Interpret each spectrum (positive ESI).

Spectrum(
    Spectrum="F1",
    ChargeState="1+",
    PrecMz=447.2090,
    msms=[(70.065, 249, "C4H8N+"), (72.081, 911, "C4H10N+"), (84.044, 290, "C4H6NO+"), (86.096, 999, "C5H12N+"), (101.071, 164, "C4H9N2O+"), (102.055, 530, "C4H8NO2+"), (132.102, 340, "C6H14NO2+"), (155.082, 176, "C7H11N2O2+"), (159.076, 152, "C6H11N2O3+"), (173.092, 329, "C7H13N2O3+"), (187.072, 216, "C7H11N2O4+"), (197.129, 180, "C10H17N2O2+"), (201.087, 298, "C8H13N2O4+"), (201.123, 357, "C9H17N2O3+"), (243.133, 234, "C11H19N2O4+"), (244.093, 233, "C9H14N3O5+"), (247.128, 198, "C10H19N2O5+"), (315.130, 155, "C12H19N4O6+ (loss of C6H12O3)")]
)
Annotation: Likely formula C18H30N4O9 ([M+H]+, ion C18H31N4O9+). (p = 0.77). Retention 1.2 min.

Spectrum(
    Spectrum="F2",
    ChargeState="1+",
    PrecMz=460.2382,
    msms=[(70.065, 222, "C4H8N+"), (72.081, 726, "C4H10N+"), (84.045, 220, "C4H6NO+"), (86.096, 999, "C5H12N+"), (89.071, 131, "C3H9N2O+"), (101.071, 163, "C4H9N2O+"), (102.055, 312, "C4H8NO2+"), (129.066, 120, "C5H9N2O2+"), (132.102, 210, "C6H14NO2+"), (173.092, 138, "C7H13N2O3+"), (185.165, 131, "C10H21N2O+"), (197.129, 120, "C10H17N2O2+"), (200.102, 151, "C8H14N3O3+"), (201.087, 262, "C8H13N2O4+"), (226.083, 131, "C9H12N3O4+"), (231.098, 140, "C9H15N2O5+"), (243.134, 157, "C11H19N2O4+"), (244.093, 199, "C9H14N3O5+")]
)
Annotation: Likely formula C19H33N5O8 ([M+H]+, ion C19H34N5O8+). (p = 0.84). Retention 1.3 min.

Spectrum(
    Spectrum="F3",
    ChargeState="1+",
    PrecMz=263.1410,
    msms=[(70.065, 792, "C4H8N+ (loss of C7H15NO3S)"), (86.096, 999, "C5H12N+ (loss of C6H11NO3S)"), (87.100, 57), (144.081, 60, "C10H10N+ (loss of CH13NO3S)"), (150.058, 189, "C5H12NO2S+ (loss of C6H11NO)"), (159.092, 58, "C10H11N2+ (loss of CH12O3S)"), (188.070, 41), (245.092, 58), (263.140, 158, "precursor")]
)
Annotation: Likely formula C11H22N2O3S ([M+H]+, ion C11H23N2O3S+). Class: Carboxylic acids and derivatives. (p = 0.92). Retention 1.3 min.
Possible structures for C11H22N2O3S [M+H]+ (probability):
  Leu-met, CSCCC(NC(=O)C(N)CC(C)C)C(=O)O: 0.17
  H-Ile-Met-OH, CCC(C)C(N)C(=O)NC(CCSC)C(=O)O: 0.07
  other: 0.76

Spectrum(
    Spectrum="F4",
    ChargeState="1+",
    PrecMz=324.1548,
    msms=[(60.045, 152, "C2H6NO+"), (70.065, 302, "C4H8N+"), (72.081, 392, "C4H10N+"), (74.060, 182, "C3H8NO+"), (84.045, 116, "C4H6NO+"), (84.081, 225, "C5H10N+"), (86.060, 224, "C4H8NO+"), (86.097, 347, "C5H12N+"), (113.071, 183, "C5H9N2O+"), (120.081, 999), (129.102, 108, "C6H13N2O+ (loss of C9H9NO4)"), (130.086, 102, "C6H12NO2+ (loss of C9H10N2O3)"), (131.081, 477, "C5H11N2O2+ (loss of C10H11NO3)"), (136.076, 107, "C8H10NO+ (loss of C7H12N2O4)"), (147.113, 104, "C6H15N2O2+ (loss of C9H7NO3)"), (159.077, 290, "C6H11N2O3+ (loss of C9H11NO2)"), (166.086, 670, "C9H12NO2+ (loss of C6H10N2O3)"), (306.144, 120, "C15H20N3O4+ (loss of H2O)")]
)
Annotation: Likely Ala-Ser-Phe, CC(N)C(=O)NC(CO)C(=O)NC(Cc1ccccc1)C(=O)O or a close isomer (C15H21N3O5, [M+H]+). Class: Polypeptides. (p = 0.75). Retention 1.3 min.
Possible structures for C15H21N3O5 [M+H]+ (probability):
  Ala-Ser-Phe, CC(N)C(=O)NC(CO)C(=O)NC(Cc1ccccc1)C(=O)O: 0.75
  other: 0.25

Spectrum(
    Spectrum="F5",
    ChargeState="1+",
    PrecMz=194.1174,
    msms=[(58.066, 131, "C3H8N+ (loss of C8H8O2)"), (59.050, 22, "C3H7O+ (loss of C8H9NO)"), (86.097, 50, "C5H12N+ (loss of C6H4O2)"), (89.060, 51), (107.049, 35, "C7H7O+ (loss of C4H9NO)"), (135.044, 439, "C8H7O2+ (loss of C3H9N)"), (136.047, 38), (138.066, 28), (145.028, 114), (149.059, 31, "C9H9O2+ (loss of C2H7N)"), (163.039, 18), (170.973, 36), (177.055, 175), (194.117, 999, "precursor")]
)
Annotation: Tentative composition C11H16NO2+. (p = 0.79). Retention 1.3 min.
Possible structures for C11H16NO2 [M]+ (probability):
  (4-carboxyphenyl)methyl-trimethylazanium, C[N+](C)(C)Cc1ccc(C(=O)O)cc1: 0.16
  other: 0.84

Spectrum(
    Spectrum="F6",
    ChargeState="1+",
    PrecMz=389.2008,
    msms=[(72.081, 213, "C4H10N+"), (84.044, 448, "C4H6NO+"), (86.097, 999, "C5H12N+"), (102.055, 371, "C4H8NO2+"), (129.066, 136, "C5H9N2O2+"), (132.102, 975, "C6H14NO2+"), (141.066, 227, "C6H9N2O2+"), (159.077, 275, "C6H11N2O3+"), (173.092, 204, "C7H13N2O3+"), (187.071, 458, "C7H11N2O4+"), (195.076, 165, "C9H11N2O3+ (loss of C7H18N2O4)"), (201.087, 175, "C8H13N2O4+ (loss of C8H16N2O3)"), (203.139, 322, "C9H19N2O3+ (loss of C7H10N2O4)"), (213.087, 165, "C9H13N2O4+ (loss of C7H16N2O3)"), (231.098, 131, "C9H15N2O5+ (loss of C7H14N2O2)"), (241.082, 190, "C10H13N2O5+ (loss of C6H16N2O2)"), (243.134, 127, "C11H19N2O4+ (loss of C5H10N2O3)"), (258.108, 167, "C10H16N3O5+ (loss of C6H13NO2)")]
)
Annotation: Likely formula C16H28N4O7 ([M+H]+, ion C16H29N4O7+). A better scan would help confirm this. (p = 0.73). Retention 1.3 min.

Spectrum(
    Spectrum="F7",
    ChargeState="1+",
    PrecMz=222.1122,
    msms=[(58.066, 431, "C3H8N+ (loss of C9H8O3)"), (59.073, 50), (70.065, 52, "C4H8N+ (loss of C8H8O3)"), (84.081, 102, "C5H10N+ (loss of C7H6O3)"), (86.097, 266, "C5H12N+ (loss of C7H4O3)"), (90.977, 95), (91.054, 116, "C7H7+ (loss of C5H9NO3)"), (119.049, 474, "C8H7O+ (loss of C4H9NO2)"), (120.081, 159), (121.101, 51, "C9H13+ (loss of C3H3NO3)"), (130.086, 60, "C6H12NO2+ (loss of C6H4O)"), (135.044, 145, "C8H7O2+ (loss of C4H9NO)"), (147.113, 58), (163.039, 170, "C9H7O3+ (loss of C3H9N)"), (166.086, 62, "C9H12NO2+ (loss of C3H4O)"), (178.123, 438, "C11H16NO+ (loss of CO2)"), (179.126, 56), (222.113, 999, "precursor")]
)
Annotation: Tentative composition C12H16NO3+. (p = 0.90). Retention 1.3 min.

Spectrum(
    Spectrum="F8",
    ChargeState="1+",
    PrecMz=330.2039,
    msms=[(70.065, 999, "C4H8N+"), (72.081, 319, "C4H10N+"), (74.060, 237, "C3H8NO+"), (84.044, 154, "C4H6NO+"), (84.081, 806, "C5H10N+"), (86.097, 614, "C5H12N+"), (110.071, 109, "C5H8N3+"), (116.071, 340, "C5H10NO2+"), (120.081, 100), (129.102, 172, "C6H13N2O+"), (130.086, 775, "C6H12NO2+"), (171.112, 247, "C8H15N2O2+ (loss of C7H13NO3)"), (187.144, 333, "C9H19N2O2+ (loss of C6H9NO3)"), (199.108, 199, "C9H15N2O3+ (loss of C6H13NO2)"), (229.155, 534, "C11H21N2O3+ (loss of C4H7NO2)"), (230.159, 103), (268.190, 221), (330.203, 191, "precursor")]
)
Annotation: Likely formula C15H27N3O5 ([M+H]+, ion C15H28N3O5+). (p = 0.87). Retention 1.4 min.

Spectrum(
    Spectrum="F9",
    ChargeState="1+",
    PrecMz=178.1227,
    msms=[(58.066, 206, "C3H8N+ dimethyliminium"), (91.054, 111, "C7H7+ (loss of C4H9NO)"), (119.049, 481, "C8H7O+ (loss of C3H9N)"), (120.052, 42), (128.951, 42), (146.961, 23), (178.123, 999, "precursor")]
)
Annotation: Likely trimethyl(phenacyl)azanium, C[N+](C)(C)CC(=O)c1ccccc1 (C11H16NO, [M]+). A better scan would help confirm this. (p = 0.72). Retention 1.4 min.
Possible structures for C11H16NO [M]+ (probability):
  trimethyl(phenacyl)azanium, C[N+](C)(C)CC(=O)c1ccccc1: 0.72
  other: 0.28

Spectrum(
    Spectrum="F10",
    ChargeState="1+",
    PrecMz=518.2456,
    msms=[(70.065, 387, "C4H8N+"), (72.081, 999, "C4H10N+"), (84.045, 741, "C4H6NO+"), (86.097, 905, "C5H12N+"), (101.071, 714, "C4H9N2O+"), (102.055, 327, "C4H8NO2+"), (116.071, 142, "C5H10NO2+"), (129.066, 251, "C5H9N2O2+"), (132.102, 280, "C6H14NO2+"), (197.128, 184, "C10H17N2O2+"), (201.123, 135, "C9H17N2O3+"), (213.087, 137, "C9H13N2O4+"), (241.081, 172, "C10H13N2O5+"), (242.150, 256, "C11H20N3O3+"), (243.133, 398), (260.160, 135, "C11H22N3O4+"), (272.123, 167, "C11H18N3O5+"), (369.140, 239, "C15H21N4O7+ (loss of C6H15NO3)")]
)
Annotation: Likely formula C21H35N5O10 ([M+H]+, ion C21H36N5O10+). (p = 0.72). Retention 1.4 min.

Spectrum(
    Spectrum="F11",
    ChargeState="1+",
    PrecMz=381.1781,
    msms=[(60.045, 196, "C2H6NO+"), (70.065, 148, "C4H8N+"), (72.081, 407, "C4H10N+"), (74.060, 150, "C3H8NO+"), (86.097, 244, "C5H12N+"), (110.071, 279, "C5H8N3+"), (120.081, 999), (126.055, 265, "C6H8NO2+"), (136.076, 193, "C8H10NO+"), (144.066, 196, "C6H10NO3+"), (154.050, 218, "C7H8NO3+"), (166.086, 764, "C9H12NO2+"), (171.077, 273, "C7H11N2O3+"), (189.087, 663, "C7H13N2O4+ (loss of C10H12N2O2)"), (198.087, 162, "C8H12N3O3+ (loss of C9H13NO3)"), (217.082, 399, "C8H13N2O5+ (loss of C9H12N2O)"), (223.155, 169, "C11H19N4O+ (loss of C6H6O5)"), (237.123, 565, "C12H17N2O3+ (loss of C5H8N2O3)")]
)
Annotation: Tentatively Asn-Thr-Phe, CC(O)C(NC(=O)C(N)CC(N)=O)C(=O)NC(Cc1ccccc1)C(=O)O or a related isomer (C17H24N4O6, [M+H]+). A better scan would help confirm this. (p = 0.51). Retention 1.4 min.
Possible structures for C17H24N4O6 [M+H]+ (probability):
  Asn-Thr-Phe, CC(O)C(NC(=O)C(N)CC(N)=O)C(=O)NC(Cc1ccccc1)C(=O)O: 0.51
  other: 0.49

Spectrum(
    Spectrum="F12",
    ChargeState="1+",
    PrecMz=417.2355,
    msms=[(70.065, 790, "C4H8N+"), (72.081, 683, "C4H10N+"), (74.060, 231, "C3H8NO+"), (84.044, 123, "C4H6NO+"), (84.081, 153, "C5H10N+"), (86.097, 999, "C5H12N+"), (116.070, 174, "C5H10NO2+"), (129.102, 178, "C6H13N2O+"), (143.118, 152, "C7H15N2O+"), (147.076, 104, "C5H11N2O3+"), (171.113, 125, "C8H15N2O2+"), (173.092, 130, "C7H13N2O3+"), (199.181, 105, "C11H23N2O+"), (201.087, 226, "C8H13N2O4+"), (217.118, 368, "C9H17N2O4+"), (217.154, 106, "C10H21N2O3+"), (229.155, 256, "C11H21N2O3+ (loss of C7H12N2O4)"), (247.129, 104, "C10H19N2O5+ (loss of C8H14N2O2)")]
)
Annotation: Likely formula C18H32N4O7 ([M+H]+, ion C18H33N4O7+). (p = 0.89). Retention 1.4 min.

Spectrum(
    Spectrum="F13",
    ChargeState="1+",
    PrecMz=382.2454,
    msms=[(70.065, 92, "C4H8N+"), (74.060, 110, "C3H8NO+"), (86.097, 172, "C5H12N+"), (110.071, 999, "C5H8N3+"), (111.075, 48), (120.081, 86), (130.086, 64, "C6H12NO2+"), (138.066, 90, "C6H8N3O+"), (166.086, 52, "C9H12NO2+"), (178.134, 177, "C10H16N3+"), (189.087, 69, "C7H13N2O4+ (loss of C11H19N3)"), (217.082, 61), (223.155, 492, "C11H19N4O+ (loss of C7H13NO3)"), (224.159, 57), (251.150, 445, "C12H19N4O2+ (loss of C6H13NO2)"), (252.153, 63), (282.142, 73), (382.250, 114)]
)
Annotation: Tentatively CCC(C)C(NC(=O)C(NC(=O)C(N)Cc1cnc[nH]1)C(C)CC)C(=O)O or a related isomer (C18H31N5O4, [M+H]+). Class: Polypeptides. (p = 0.52). Retention 1.5 min.
Possible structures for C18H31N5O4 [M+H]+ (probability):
  CC(C)CC(NC(=O)C(CC(C)C)NC(=O)C(N)Cc1cnc[nH]1)C(=O)O: 0.16
  CCC(C)C(NC(=O)C(CC(C)C)NC(=O)C(N)Cc1cnc[nH]1)C(=O)O: 0.08
  CCC(C)C(NC(=O)C(NC(=O)C(N)Cc1cnc[nH]1)C(C)CC)C(=O)O: 0.08
  CCC(C)C(NC(=O)C(N)Cc1cnc[nH]1)C(=O)NC(CC(C)C)C(=O)O: 0.06
  other: 0.62

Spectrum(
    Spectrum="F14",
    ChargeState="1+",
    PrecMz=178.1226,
    msms=[(58.066, 217, "C3H8N+ dimethyliminium"), (91.054, 123, "C7H7+ (loss of C4H9NO)"), (119.049, 509, "C8H7O+ (loss of C3H9N)"), (120.052, 42), (128.951, 33), (145.037, 21), (178.123, 999, "precursor")]
)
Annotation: Likely trimethyl(phenacyl)azanium, C[N+](C)(C)CC(=O)c1ccccc1 (C11H16NO, [M]+). A better scan would help confirm this. (p = 0.72). Retention 1.6 min.
Possible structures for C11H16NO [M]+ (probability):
  trimethyl(phenacyl)azanium, C[N+](C)(C)CC(=O)c1ccccc1: 0.72
  other: 0.28

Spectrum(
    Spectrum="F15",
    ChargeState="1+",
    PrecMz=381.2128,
    msms=[(70.065, 563, "C4H8N+"), (72.081, 887, "C4H10N+"), (86.097, 419, "C5H12N+"), (110.071, 651, "C5H8N3+"), (136.040, 165, "C7H6NO2+"), (136.076, 344, "C8H10NO+"), (171.149, 533, "C9H19N2O+"), (178.134, 164, "C10H16N3+"), (192.102, 164, "C11H14NO2+ (loss of C5H16N3NaO3)"), (199.144, 225, "C10H19N2O2+ (loss of C6H11N2NaO3)"), (223.156, 463, "C11H19N4O+ (loss of C5H11NaO4)"), (234.124, 999), (235.127, 144), (237.124, 147), (251.151, 319), (268.126, 354, "C10H19N3NaO4+ (loss of C6H11NO)"), (302.149, 170), (381.212, 789, "precursor")]
)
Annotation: Tentative composition C16H30N4NaO5+. Another ion of the same compound would help confirm this. (p = 0.70). Retention 1.7 min.

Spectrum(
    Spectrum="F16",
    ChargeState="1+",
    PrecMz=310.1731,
    msms=[(60.045, 25, "C2H6NO+"), (70.065, 46, "C4H8N+"), (72.081, 39, "C4H10N+"), (84.045, 25, "C4H6NO+"), (84.081, 47, "C5H10N+"), (86.097, 117, "C5H12N+"), (98.021, 48, "C2H5NNaO2+"), (120.081, 31), (129.102, 25, "C6H13N2O+ (loss of C7H12NNaO3)"), (140.068, 104, "C5H11NNaO2+ (loss of C8H14N2O2)"), (154.084, 28, "C6H13NNaO2+ (loss of C7H12N2O2)"), (159.092, 24, "C10H11N2+ (loss of C3H14NNaO4)"), (197.090, 190, "C7H14N2NaO3+ (loss of C6H11NO)"), (211.105, 502, "C8H16N2NaO3+ (loss of C5H9NO)"), (212.109, 63), (264.017, 36), (282.028, 32), (310.173, 999, "precursor")]
)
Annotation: Likely formula C13H25N3O4 ([M+Na]+, ion C13H25N3NaO4+). (p = 0.88). Retention 1.7 min.
Possible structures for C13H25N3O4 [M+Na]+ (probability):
  Ile-Gly-Val, CCC(C)C(N)C(=O)NCC(=O)NC(C(=O)O)C(C)C: 0.12
  other: 0.88

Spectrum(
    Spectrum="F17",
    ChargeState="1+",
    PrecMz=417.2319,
    msms=[(70.065, 288, "C4H8N+"), (72.081, 647, "C4H10N+"), (84.044, 74, "C4H6NO+"), (86.096, 999, "C5H12N+"), (110.071, 71, "C5H8N3+"), (116.071, 62, "C5H10NO2+"), (118.086, 58, "C5H12NO2+"), (129.102, 60, "C6H13N2O+"), (136.076, 163, "C8H10NO+"), (143.118, 72, "C7H15N2O+"), (171.113, 62, "C8H15N2O2+"), (187.108, 104, "C8H15N2O3+"), (189.123, 137, "C8H17N2O3+"), (201.123, 177, "C9H17N2O3+"), (203.139, 90, "C9H19N2O3+"), (207.113, 72, "C11H15N2O2+"), (215.103, 70, "C9H15N2O4+"), (229.118, 221, "C10H17N2O4+ (loss of C8H16N2O3)")]
)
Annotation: Likely formula C18H32N4O7 ([M+H]+, ion C18H33N4O7+). A better scan would help confirm this. (p = 0.90). Retention 1.7 min.

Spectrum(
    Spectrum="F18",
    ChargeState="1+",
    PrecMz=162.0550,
    msms=[(56.965, 6), (80.945, 20), (84.960, 17), (98.955, 7), (105.034, 8, "C7H5O+ (loss of C2H3NO)"), (113.964, 11), (116.049, 44, "C8H6N+ (loss of CH2O2)"), (116.966, 18), (134.060, 81, "C8H8NO+ (loss of CO)"), (135.063, 9), (138.986, 7), (139.982, 82), (142.019, 9), (144.044, 72, "C9H6NO+ (loss of H2O)"), (145.048, 7), (148.039, 11, "C8H6NO2+ (loss of CH2)"), (151.025, 8), (162.055, 999, "precursor")]
)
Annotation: Likely formula C9H7NO2 ([M+H]+, ion C9H8NO2+). (p = 0.83). Retention 1.7 min.
Possible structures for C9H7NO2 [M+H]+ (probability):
  2,4-Quinolinediol, Oc1cc(O)c2ccccc2n1: 0.13
  2,3-dihydroisoquinoline-1,4-dione, O=C1CNC(=O)c2ccccc21: 0.04
  quinoline-2,6-diol, Oc1ccc2nc(O)ccc2c1: 0.03
  1,2-dihydroisoquinoline-3,4-dione, O=C1NCc2ccccc2C1=O: 0.03
  other: 0.77

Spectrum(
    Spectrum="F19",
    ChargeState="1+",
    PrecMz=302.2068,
    msms=[(70.065, 45, "C4H8N+"), (72.081, 57, "C4H10N+"), (86.096, 816, "C5H12N+"), (87.100, 50), (157.133, 999, "C8H17N2O+ (loss of C6H11NO3)"), (158.137, 96), (185.128, 261, "C9H17N2O2+ (loss of C5H11NO2)")]
)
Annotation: Tentatively Ala-Ile-Val, CCC(C)C(NC(=O)C(C)N)C(=O)NC(C(=O)O)C(C)C or a related isomer (C14H27N3O4, [M+H]+). (p = 0.58). Retention 1.7 min.
Possible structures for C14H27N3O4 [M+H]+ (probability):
  Ala-Ile-Val, CCC(C)C(NC(=O)C(C)N)C(=O)NC(C(=O)O)C(C)C: 0.58
  Ala-Leu-Val, CC(C)CC(NC(=O)C(C)N)C(=O)NC(C(=O)O)C(C)C: 0.06
  other: 0.36

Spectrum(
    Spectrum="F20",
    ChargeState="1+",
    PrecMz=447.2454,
    msms=[(70.065, 277, "C4H8N+"), (72.081, 536, "C4H10N+"), (74.060, 104, "C3H8NO+"), (84.044, 72, "C4H6NO+"), (86.096, 999, "C5H12N+"), (87.055, 76, "C3H7N2O+"), (110.071, 130, "C5H8N3+"), (116.071, 99, "C5H10NO2+"), (132.102, 78, "C6H14NO2+"), (136.076, 74, "C8H10NO+"), (159.092, 81, "C10H11N2+"), (169.097, 82, "C8H13N2O2+"), (173.128, 136, "C8H17N2O2+"), (187.107, 92, "C8H15N2O3+"), (201.123, 174, "C9H17N2O3+"), (215.103, 72, "C9H15N2O4+"), (229.118, 115, "C10H17N2O4+"), (233.149, 115, "C10H21N2O4+")]
)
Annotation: Likely formula C19H34N4O8 ([M+H]+, ion C19H35N4O8+). (p = 0.82). Retention 1.7 min.

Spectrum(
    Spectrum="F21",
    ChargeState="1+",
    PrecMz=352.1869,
    msms=[(70.065, 145, "C4H8N+"), (72.081, 93, "C4H10N+"), (75.055, 74, "C2H7N2O+"), (84.081, 58, "C5H10N+"), (86.097, 999, "C5H12N+"), (87.100, 56), (129.102, 52, "C6H13N2O+"), (130.097, 71, "C5H12N3O+"), (136.076, 235, "C8H10NO+"), (143.118, 545, "C7H15N2O+"), (165.055, 136, "C9H9O3+ (loss of C8H17N3O2)"), (171.113, 168, "C8H15N2O2+ (loss of C9H11NO3)"), (173.128, 87, "C8H17N2O2+ (loss of C9H9NO3)"), (174.132, 59), (182.081, 299, "C9H12NO3+ (loss of C8H14N2O2)"), (187.144, 88, "C9H19N2O2+ (loss of C8H7NO3)"), (239.102, 99, "C11H15N2O4+ (loss of C6H11NO)"), (301.186, 47)]
)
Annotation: Tentatively Gly-Ile-Tyr, CCC(C)C(NC(=O)CN)C(=O)NC(Cc1ccc(O)cc1)C(=O)O or a related isomer (C17H25N3O5, [M+H]+). (p = 0.51). Retention 1.7 min.
Possible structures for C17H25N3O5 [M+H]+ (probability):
  Gly-Leu-Tyr, CC(C)CC(NC(=O)CN)C(=O)NC(Cc1ccc(O)cc1)C(=O)O: 0.07
  Gly-Ile-Tyr, CCC(C)C(NC(=O)CN)C(=O)NC(Cc1ccc(O)cc1)C(=O)O: 0.06
  Ile-Gly-Tyr, CCC(C)C(N)C(=O)NCC(=O)NC(Cc1ccc(O)cc1)C(=O)O: 0.06
  Leu-Gly-Tyr, CC(C)CC(N)C(=O)NCC(=O)NC(Cc1ccc(O)cc1)C(=O)O: 0.05
  other: 0.76

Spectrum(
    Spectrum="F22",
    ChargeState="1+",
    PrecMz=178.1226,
    msms=[(58.066, 194, "C3H8N+ dimethyliminium"), (91.054, 112, "C7H7+ (loss of C4H9NO)"), (119.049, 487, "C8H7O+ (loss of C3H9N)"), (120.052, 47), (128.951, 37), (146.961, 23), (178.123, 999, "precursor")]
)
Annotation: Likely trimethyl(phenacyl)azanium, C[N+](C)(C)CC(=O)c1ccccc1 (C11H16NO, [M]+). A better scan would help confirm this. (p = 0.72). Retention 1.7 min.
Possible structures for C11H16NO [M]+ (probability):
  trimethyl(phenacyl)azanium, C[N+](C)(C)CC(=O)c1ccccc1: 0.72
  other: 0.28

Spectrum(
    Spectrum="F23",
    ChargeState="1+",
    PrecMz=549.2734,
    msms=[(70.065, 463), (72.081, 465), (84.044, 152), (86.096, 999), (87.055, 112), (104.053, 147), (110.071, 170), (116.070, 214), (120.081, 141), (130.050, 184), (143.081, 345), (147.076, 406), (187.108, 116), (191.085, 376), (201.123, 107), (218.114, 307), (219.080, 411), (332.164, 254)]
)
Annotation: Small ions: 147.076 C5H11N2O3+, 143.081 C6H11N2O2+, 130.050 C5H8NO3+, 116.070 C5H10NO2+, 110.071 C5H8N3+, 87.055 C3H7N2O+, 86.096 C5H12N+, 84.044 C4H6NO+, 72.081 C4H10N+, 70.065 C4H8N+. No formula scored well. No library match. Retention 1.8 min.

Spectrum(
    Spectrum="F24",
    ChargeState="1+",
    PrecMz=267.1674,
    msms=[(69.070, 29, "C5H9+ (loss of C7H15N2NaO3)"), (70.065, 48, "C4H8N+ (loss of C8H16NNaO3)"), (72.081, 96, "C4H10N+ (loss of C8H14NNaO3)"), (84.044, 33, "C4H6NO+ (loss of C8H18NNaO2)"), (84.081, 97, "C5H10N+ (loss of C7H14NNaO3)"), (86.097, 158, "C5H12N+ (loss of C7H12NNaO3)"), (97.028, 26, "C5H5O2+ (loss of C7H19N2NaO)"), (105.033, 181, "C7H5O+ (loss of C5H19N2NaO2)"), (110.071, 109), (120.081, 170), (129.102, 36, "C6H13N2O+ (loss of C6H11NaO2)"), (130.086, 32, "C6H12NO2+ (loss of C6H12NNaO)"), (147.113, 25, "C6H15N2O2+ (loss of C6H9NaO)"), (154.084, 301, "C6H13NNaO2+ (loss of C6H11NO)"), (209.140, 20), (249.110, 24), (251.150, 20), (267.168, 999, "precursor")]
)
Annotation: Tentatively Leucylleucine, CC(C)CC(N)C(=O)NC(CC(C)C)C(=O)O or a related isomer (C12H24N2O3, [M+Na]+). Class: Carboxylic acids and derivatives. (p = 0.57). Retention 1.8 min.
Possible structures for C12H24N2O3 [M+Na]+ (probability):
  Isoleucylisoleucine, CCC(C)C(N)C(=O)NC(C(=O)O)C(C)CC: 0.06
  H-Ile-Leu-OH, CCC(C)C(N)C(=O)NC(CC(C)C)C(=O)O: 0.04
  Leucylleucine, CC(C)CC(N)C(=O)NC(CC(C)C)C(=O)O: 0.04
  other: 0.86

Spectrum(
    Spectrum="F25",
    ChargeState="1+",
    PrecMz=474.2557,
    msms=[(70.065, 498, "C4H8N+"), (72.081, 472, "C4H10N+"), (84.044, 138, "C4H6NO+"), (86.096, 999, "C5H12N+"), (87.055, 106, "C3H7N2O+"), (102.055, 170, "C4H8NO2+"), (129.102, 195, "C6H13N2O+"), (143.118, 89, "C7H15N2O+"), (157.097, 113, "C7H13N2O2+"), (185.092, 101, "C8H13N2O3+"), (187.144, 118, "C9H19N2O2+"), (197.128, 90, "C10H17N2O2+"), (201.123, 232, "C9H17N2O3+"), (215.139, 92, "C10H19N2O3+"), (229.118, 118, "C10H17N2O4+"), (243.134, 103, "C11H19N2O4+"), (244.092, 143, "C9H14N3O5+"), (286.139, 90, "C12H20N3O5+ (loss of C8H16N2O3)")]
)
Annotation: Likely formula C20H35N5O8 ([M+H]+, ion C20H36N5O8+). A better scan would help confirm this. (p = 0.90). Retention 1.8 min.

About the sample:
Sample origin: Mus musculus
Instrument: Q Exactive
Method: C18 UHPLC, Q Exactive, positive mode
Material: feces
Strain: C57BL/6N
Title: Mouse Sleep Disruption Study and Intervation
